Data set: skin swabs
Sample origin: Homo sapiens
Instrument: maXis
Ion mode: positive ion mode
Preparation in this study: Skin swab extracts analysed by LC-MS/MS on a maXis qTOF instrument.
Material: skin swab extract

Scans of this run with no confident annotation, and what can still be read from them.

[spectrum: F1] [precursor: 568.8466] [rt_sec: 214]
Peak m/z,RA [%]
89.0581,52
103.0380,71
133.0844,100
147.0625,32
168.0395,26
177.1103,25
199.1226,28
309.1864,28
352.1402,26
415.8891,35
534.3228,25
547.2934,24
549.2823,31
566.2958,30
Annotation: Fragments with one fitting formula: 103.0380 C4H7O3+, 89.0581 C4H9O2+.

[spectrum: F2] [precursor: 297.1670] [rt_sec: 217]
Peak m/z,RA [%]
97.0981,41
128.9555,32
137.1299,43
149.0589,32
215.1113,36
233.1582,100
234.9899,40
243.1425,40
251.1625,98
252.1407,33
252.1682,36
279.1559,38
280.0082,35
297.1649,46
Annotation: Tentative composition C16H25O5+. A better scan would help confirm this. Some main peaks are unassigned, so the spectrum may be mixed.

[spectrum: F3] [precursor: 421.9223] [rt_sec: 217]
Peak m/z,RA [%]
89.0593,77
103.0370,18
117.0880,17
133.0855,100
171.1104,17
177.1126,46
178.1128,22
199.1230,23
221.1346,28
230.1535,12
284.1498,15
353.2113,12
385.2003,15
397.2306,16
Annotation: Fragments with one fitting formula: 103.0370 C4H7O3+, 89.0593 C4H9O2+.

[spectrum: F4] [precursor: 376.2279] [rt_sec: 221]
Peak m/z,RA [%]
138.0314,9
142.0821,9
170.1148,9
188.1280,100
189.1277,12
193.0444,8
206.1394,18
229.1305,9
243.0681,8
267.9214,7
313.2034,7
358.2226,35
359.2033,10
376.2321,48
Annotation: Candidate ion formulas, none certain: C16H35NNaO7+ (66% of fragment height). The first would be C16H35NO7 as [M+Na]+. If C16H35NNaO7+: fragments: 359.2033 C16H32NaO7+, 358.2226 C16H33NNaO6+, 206.1394 C9H20NO4+, 189.1277 C13H17O+, 188.1280 C9H18NO3+, 170.1148 C7H17NNaO2+, 142.0821 C5H13NNaO2+.

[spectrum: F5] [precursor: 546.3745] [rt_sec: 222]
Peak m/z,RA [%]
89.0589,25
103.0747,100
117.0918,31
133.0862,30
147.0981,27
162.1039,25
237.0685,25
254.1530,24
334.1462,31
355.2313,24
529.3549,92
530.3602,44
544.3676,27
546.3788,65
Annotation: Fragments with one fitting formula: 89.0589 C4H9O2+.

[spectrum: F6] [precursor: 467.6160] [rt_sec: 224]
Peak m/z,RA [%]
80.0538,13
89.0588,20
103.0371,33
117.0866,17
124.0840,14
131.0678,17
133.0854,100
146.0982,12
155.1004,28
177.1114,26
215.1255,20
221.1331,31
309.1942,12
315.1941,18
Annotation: Fragments with one fitting formula: 103.0371 C4H7O3+, 89.0588 C4H9O2+.

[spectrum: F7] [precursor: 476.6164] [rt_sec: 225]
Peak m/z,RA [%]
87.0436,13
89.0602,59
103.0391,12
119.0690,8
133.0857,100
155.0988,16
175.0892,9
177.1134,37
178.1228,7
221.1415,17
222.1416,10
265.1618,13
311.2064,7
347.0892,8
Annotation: Fragments with one fitting formula: 119.0690 C5H11O3+, 89.0602 C4H9O2+, 87.0436 C4H7O2+.

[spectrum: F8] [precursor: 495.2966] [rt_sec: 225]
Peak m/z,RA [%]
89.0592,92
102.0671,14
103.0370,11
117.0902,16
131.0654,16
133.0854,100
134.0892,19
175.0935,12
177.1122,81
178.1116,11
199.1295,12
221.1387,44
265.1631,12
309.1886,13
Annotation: Fragments with one fitting formula: 103.0370 C4H7O3+, 89.0592 C4H9O2+.

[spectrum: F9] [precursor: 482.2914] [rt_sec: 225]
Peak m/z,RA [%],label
89.0588,82,C4H9O2+
103.0375,32,C4H7O3+
117.0926,21,C6H13O2+
133.0846,100,C6H13O3+
134.0881,25,
155.0999,44,
177.1113,26,C8H17O4+
184.0574,15,
221.1336,22,C17H17+
222.1358,17,C9H20NO5+
228.1189,17,
247.1303,16,C15H19O3+
327.2044,18,C14H31O8+
459.2790,22,
Annotation: Tentative composition C22H44NO10+. The call may need more than this one scan.

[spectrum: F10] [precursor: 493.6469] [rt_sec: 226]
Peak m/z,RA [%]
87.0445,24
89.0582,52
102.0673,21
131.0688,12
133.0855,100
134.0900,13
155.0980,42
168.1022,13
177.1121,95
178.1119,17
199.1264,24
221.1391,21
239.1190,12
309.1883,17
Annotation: Fragments with one fitting formula: 89.0582 C4H9O2+, 87.0445 C4H7O2+.

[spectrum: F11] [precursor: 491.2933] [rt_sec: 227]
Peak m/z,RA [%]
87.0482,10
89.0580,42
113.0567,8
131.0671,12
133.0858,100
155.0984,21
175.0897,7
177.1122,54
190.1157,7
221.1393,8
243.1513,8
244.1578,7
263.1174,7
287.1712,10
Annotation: Fragments with one fitting formula: 89.0580 C4H9O2+.

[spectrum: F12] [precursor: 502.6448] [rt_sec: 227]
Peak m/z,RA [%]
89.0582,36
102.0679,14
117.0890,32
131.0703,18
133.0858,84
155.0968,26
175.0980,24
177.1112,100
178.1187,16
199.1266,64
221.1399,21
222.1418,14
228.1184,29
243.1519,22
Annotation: Fragments with one fitting formula: 89.0582 C4H9O2+.

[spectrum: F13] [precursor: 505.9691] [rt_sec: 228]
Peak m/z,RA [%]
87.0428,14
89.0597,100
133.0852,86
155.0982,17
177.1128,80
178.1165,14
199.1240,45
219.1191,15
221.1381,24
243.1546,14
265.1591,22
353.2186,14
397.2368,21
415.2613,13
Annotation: Fragments with one fitting formula: 89.0597 C4H9O2+, 87.0428 C4H7O2+.

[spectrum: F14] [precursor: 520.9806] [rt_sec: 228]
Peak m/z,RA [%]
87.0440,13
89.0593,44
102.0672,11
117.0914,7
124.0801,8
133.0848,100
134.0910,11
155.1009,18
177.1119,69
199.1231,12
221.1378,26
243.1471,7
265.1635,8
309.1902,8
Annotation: Fragments with one fitting formula: 89.0593 C4H9O2+, 87.0440 C4H7O2+.

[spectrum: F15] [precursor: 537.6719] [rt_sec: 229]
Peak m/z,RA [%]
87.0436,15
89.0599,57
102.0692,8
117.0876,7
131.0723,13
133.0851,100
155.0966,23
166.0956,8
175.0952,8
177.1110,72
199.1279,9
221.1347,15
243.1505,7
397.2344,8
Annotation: Fragments with one fitting formula: 89.0599 C4H9O2+, 87.0436 C4H7O2+.

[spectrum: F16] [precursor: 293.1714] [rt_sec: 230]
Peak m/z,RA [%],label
139.0195,7,
145.0996,6,C11H13+
157.0493,11,C7H9O4+
163.0578,6,
165.1255,7,C11H17O+
166.1308,6,
201.1525,8,
203.0958,11,
229.1566,13,C16H21O+
243.0951,7,
247.1698,100,C16H23O2+
275.1580,13,
277.1240,10,
293.1722,38,precursor
Annotation: Ion C17H25O4+, likely [M+H]+ of C17H24O4; structure open. A better scan would help confirm this.

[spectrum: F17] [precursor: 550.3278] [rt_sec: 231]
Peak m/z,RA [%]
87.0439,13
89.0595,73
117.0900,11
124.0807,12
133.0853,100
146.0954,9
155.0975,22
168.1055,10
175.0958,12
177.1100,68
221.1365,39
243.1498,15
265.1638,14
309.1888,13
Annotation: Fragments with one fitting formula: 89.0595 C4H9O2+, 87.0439 C4H7O2+.

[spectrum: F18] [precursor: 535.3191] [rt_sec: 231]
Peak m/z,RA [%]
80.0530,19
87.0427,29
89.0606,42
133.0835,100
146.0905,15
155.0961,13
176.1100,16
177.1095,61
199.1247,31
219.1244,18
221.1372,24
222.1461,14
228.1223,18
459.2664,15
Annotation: Fragments with one fitting formula: 146.0905 C5H12N3O2+, 89.0606 C4H9O2+, 87.0427 C4H7O2+.

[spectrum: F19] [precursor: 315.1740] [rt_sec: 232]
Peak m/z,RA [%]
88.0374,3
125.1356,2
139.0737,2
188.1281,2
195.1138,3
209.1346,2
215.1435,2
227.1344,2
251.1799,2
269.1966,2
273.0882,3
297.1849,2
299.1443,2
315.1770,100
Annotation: Ion formula C14H28NaO6+; adduct and structure open. Another ion of the same compound would help confirm this.

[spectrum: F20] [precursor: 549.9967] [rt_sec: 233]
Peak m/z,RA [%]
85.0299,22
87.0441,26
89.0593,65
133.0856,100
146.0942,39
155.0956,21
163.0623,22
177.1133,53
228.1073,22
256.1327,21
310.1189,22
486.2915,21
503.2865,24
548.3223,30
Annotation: Fragments with one fitting formula: 89.0593 C4H9O2+, 87.0441 C4H7O2+, 85.0299 C4H5O2+.

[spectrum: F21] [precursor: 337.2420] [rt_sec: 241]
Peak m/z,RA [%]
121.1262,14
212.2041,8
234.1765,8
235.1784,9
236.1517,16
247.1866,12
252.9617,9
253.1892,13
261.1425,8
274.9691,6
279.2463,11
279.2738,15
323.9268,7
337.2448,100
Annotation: Tentative composition C17H34N2NaO3+. Another ion of the same compound would help confirm this.

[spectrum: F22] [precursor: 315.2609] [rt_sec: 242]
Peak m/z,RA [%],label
109.1025,1,
112.0862,1,
212.1997,100,C13H26NO+
213.2018,14,
214.2131,1,
239.0280,1,
287.2074,1,
294.9292,1,
299.1664,1,
313.1827,1,
313.2566,1,
315.2607,19,precursor
Annotation: [M+H]+ of C17H34N2O3; best candidate, uncertain: 2-[3-(decanoylamino)propyl-dimethylazaniumyl]acetate, CCCCCCCCCC(=O)NCCC[N+](C)(C)CC(=O)[O-]. A better scan would help confirm this.
Candidates for C17H34N2O3 [M+H]+, with the chance of each: 0.58 2-[3-(decanoylamino)propyl-dimethylazaniumyl]acetate, CCCCCCCCCC(=O)NCCC[N+](C)(C)CC(=O)[O-]; 0.42 none of these

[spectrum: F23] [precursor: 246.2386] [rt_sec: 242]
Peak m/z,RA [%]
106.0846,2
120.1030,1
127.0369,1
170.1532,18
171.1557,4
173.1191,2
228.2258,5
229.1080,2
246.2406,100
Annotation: Fragments with one fitting formula: 106.0846 C4H12NO2+.

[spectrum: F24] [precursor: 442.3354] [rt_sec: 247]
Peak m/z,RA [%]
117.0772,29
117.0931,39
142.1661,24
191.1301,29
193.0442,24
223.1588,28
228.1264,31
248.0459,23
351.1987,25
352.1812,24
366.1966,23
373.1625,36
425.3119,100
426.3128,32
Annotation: Neutral losses: NH3 to 425.3119.

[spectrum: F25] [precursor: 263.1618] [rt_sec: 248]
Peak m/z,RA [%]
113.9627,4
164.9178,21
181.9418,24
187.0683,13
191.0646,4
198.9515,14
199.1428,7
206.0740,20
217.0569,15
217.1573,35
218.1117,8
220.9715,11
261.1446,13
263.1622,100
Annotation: Tentative composition C16H23O3+. A better scan would help confirm this.

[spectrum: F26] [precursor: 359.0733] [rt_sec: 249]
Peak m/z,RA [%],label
149.0231,20,C8H5O3+
193.0473,100,C10H9O4+
195.0513,20,
226.0610,10,
235.0950,19,
250.1098,10,
256.2203,21,
285.1093,11,
295.1859,10,
301.2202,12,
313.0680,12,C17H13O6+
321.2002,12,
322.2365,19,
359.0739,12,precursor
Annotation: Ion C18H15O8+, likely [M+H]+ of C18H14O8; structure open. A better scan would help confirm this.
Candidates for C18H14O8 [M+H]+, with the chance of each: 0.11 O=C(OCCOC(=O)c1ccc2c(c1)OCO2)c1ccc2c(c1)OCO2; 0.09 O=C(O)c1ccccc1C(=O)OCCOC(=O)c1ccccc1C(=O)O; 0.08 4-[2-(4-carboxybenzoyl)oxyethoxycarbonyl]benzoic acid, O=C(O)c1ccc(C(=O)OCCOC(=O)c2ccc(C(=O)O)cc2)cc1; 0.04 3-[2-(3-carboxybenzoyl)oxyethoxycarbonyl]benzoic acid, O=C(O)c1cccc(C(=O)OCCOC(=O)c2cccc(C(=O)O)c2)c1; 0.68 none of these

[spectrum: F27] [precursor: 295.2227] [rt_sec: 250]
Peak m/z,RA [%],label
91.0543,14,C7H7+
151.1100,20,C10H15O+
161.1329,27,C12H17+
165.0883,14,
171.1096,21,
179.0765,18,
179.1393,13,
201.1460,16,C11H21O3+
207.1083,12,
221.1538,15,C14H21O2+
249.2233,12,C17H29O+
277.2178,100,C18H29O2+
278.0511,17,
295.2258,84,precursor
Annotation: Ion formula C18H31O3+; adduct and structure open. A better scan would help confirm this.

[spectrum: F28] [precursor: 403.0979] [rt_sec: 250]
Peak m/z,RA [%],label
193.0476,100,C10H9O4+
194.0520,11,
233.2004,7,
237.0698,20,
238.0765,6,
341.0650,12,C18H13O7+
342.0833,14,
359.0755,21,C18H15O8+
360.0755,11,
361.2004,6,
365.2534,7,
385.0930,39,C20H17O8+
386.0873,12,
388.2516,6,
Annotation: Ion C20H19O9+, likely [M+H]+ of C20H18O9; structure open. A better scan would help confirm this.
Candidates for C20H18O9 [M+H]+, with the chance of each: 0.45 O=C(O)c1ccc(C(=O)OCCOC(=O)c2ccc(C(=O)OCCO)cc2)cc1; 0.03 O=C(O)c1ccc(C(=O)OCCOCCOC(=O)c2ccc(C(=O)O)cc2)cc1; 0.52 none of these

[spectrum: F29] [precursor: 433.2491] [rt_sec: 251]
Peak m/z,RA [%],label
104.0767,9,
113.9679,7,
175.0845,9,
175.0997,10,
216.1289,8,
228.1191,100,C9H19NNaO4+
229.1208,9,
269.1455,11,C11H22N2NaO4+
295.2133,7,C14H31O6+
355.1403,9,
390.1581,7,
431.1990,8,
431.2303,8,
431.2663,14,
Annotation: Tentative composition C18H38N2NaO8+. Another ion of the same compound would help confirm this.
